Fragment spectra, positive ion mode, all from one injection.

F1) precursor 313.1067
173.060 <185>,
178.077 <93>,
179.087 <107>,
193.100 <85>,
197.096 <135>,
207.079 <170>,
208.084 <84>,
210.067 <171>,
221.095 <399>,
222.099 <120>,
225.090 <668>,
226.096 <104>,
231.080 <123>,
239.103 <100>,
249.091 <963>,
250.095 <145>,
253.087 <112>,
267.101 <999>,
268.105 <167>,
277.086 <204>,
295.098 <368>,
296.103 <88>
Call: Fragment formulas: 295.098 C18H15O4+, 277.086 C18H13O3+, 267.101 C17H15O3+, 249.091 C17H13O2+, 225.090 C15H13O2+, 221.095 C16H13O+. Likely formula C18H16O5 ([M+H]+, ion C18H17O5+). Confidence 0.90. It comes off at 5.0 min.

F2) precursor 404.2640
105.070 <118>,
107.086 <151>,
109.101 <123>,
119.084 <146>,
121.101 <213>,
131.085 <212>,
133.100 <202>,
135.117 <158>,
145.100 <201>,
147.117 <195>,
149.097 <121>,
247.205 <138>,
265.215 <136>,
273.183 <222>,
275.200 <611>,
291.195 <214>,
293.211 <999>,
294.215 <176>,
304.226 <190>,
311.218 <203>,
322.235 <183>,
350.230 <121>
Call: Fragments: 293.211 C18H29O3+, 291.195 C18H27O3+, 275.200 C18H27O2+, 273.183 C18H25O2+. Likely formula C20H37NO7 ([M+H]+, ion C20H38NO7+). Confidence 0.85. It comes off at 5.4 min.
Candidates for C20H37NO7 [M+H]+, with the chance of each: O=C(O)CCCCCCCC(O)C(O)CCCCCCCC(=O)NCC(=O)O (in silico), p=19%; not listed, p=81%

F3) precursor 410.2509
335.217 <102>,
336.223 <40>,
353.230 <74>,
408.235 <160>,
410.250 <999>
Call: Tentative composition C20H37NNaO6+. A better scan would help confirm this. Confidence 0.74. It comes off at 5.5 min.

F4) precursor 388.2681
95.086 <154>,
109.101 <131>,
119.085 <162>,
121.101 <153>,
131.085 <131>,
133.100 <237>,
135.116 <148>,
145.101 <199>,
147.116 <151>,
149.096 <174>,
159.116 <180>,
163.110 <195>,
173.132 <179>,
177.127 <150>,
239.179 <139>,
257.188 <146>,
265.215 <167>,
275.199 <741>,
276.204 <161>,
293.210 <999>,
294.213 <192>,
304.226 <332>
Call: Candidate ion formulas, none certain: C20H38NO6+ (91% of fragment height). Fragments with one fitting formula: 95.086 C7H11+. It comes off at 6.2 min.

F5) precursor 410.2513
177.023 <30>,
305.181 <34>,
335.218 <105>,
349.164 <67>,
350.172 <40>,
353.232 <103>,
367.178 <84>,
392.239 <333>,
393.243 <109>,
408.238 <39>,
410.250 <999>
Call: Likely formula C20H37NO6 ([M+Na]+, ion C20H37NNaO6+). Confidence 0.87. It comes off at 6.4 min.

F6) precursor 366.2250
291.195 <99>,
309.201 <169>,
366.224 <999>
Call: Tentative composition C18H33NNaO5+. This ion alone may not settle the call. Confidence 0.78. It comes off at 6.4 min.

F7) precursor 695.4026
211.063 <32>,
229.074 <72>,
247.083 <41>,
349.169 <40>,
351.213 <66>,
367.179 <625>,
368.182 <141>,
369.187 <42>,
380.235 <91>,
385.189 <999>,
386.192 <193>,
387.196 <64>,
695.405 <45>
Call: Unknown. It comes off at 6.9 min.

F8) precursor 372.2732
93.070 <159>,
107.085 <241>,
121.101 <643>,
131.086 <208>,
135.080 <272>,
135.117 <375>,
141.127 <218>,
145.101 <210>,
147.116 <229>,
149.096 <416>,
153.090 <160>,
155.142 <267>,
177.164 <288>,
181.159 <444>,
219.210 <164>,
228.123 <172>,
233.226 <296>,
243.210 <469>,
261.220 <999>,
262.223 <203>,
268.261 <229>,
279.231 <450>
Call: Fragments: 261.220 C18H29O+, 121.101 C9H13+. Likely formula C20H37NO5 ([M+H]+, ion C20H38NO5+). Class: Carboxylic acids and derivatives. Confidence 0.89. It comes off at 7.3 min.
Candidates for C20H37NO5 [M+H]+, with the chance of each: CCCCCCCCC(O)C1CCC(CCCCC(=O)NCC(=O)O)O1 (in silico), p=13%; not listed, p=87%

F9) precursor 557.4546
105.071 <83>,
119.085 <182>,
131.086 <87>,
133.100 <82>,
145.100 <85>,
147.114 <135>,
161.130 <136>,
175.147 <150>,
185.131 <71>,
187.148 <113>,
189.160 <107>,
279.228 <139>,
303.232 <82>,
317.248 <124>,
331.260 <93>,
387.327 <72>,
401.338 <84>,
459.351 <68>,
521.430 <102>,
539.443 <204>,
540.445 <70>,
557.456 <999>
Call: Tentative composition C36H61O4+. Confidence 0.81. It comes off at 8.1 min.

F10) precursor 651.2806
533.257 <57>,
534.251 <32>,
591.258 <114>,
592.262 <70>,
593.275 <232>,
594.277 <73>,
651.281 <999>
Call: Candidate ion formulas, none certain: C36H43O11+ (100% of fragment height). Precursor loses C2H4O2 to 591.258. It comes off at 10.3 min.

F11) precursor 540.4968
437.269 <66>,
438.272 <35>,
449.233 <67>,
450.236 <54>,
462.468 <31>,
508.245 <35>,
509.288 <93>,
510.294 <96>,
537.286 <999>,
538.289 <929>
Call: Tentative composition C33H66NO4+. A better scan would help confirm this. Much of the strong signal is not assigned to this ion. It comes off at 10.5 min.

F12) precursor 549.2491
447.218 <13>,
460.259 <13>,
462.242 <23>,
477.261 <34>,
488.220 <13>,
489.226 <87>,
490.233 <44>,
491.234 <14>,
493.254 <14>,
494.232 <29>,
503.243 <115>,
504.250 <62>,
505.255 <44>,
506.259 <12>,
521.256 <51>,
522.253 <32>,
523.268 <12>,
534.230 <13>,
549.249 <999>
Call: Candidate ion formulas, none certain: C32H37O8+ (84% of fragment height); C20H41N2O15+ (87% of fragment height). Precursor loses CO to 521.256, CO2 to 505.255, CH2O2 to 503.243, C2H4O2 to 489.226. It comes off at 10.5 min.

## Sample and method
Source given for the study: Homo sapiens
Instrument: maXis
Title: Mattress Dust
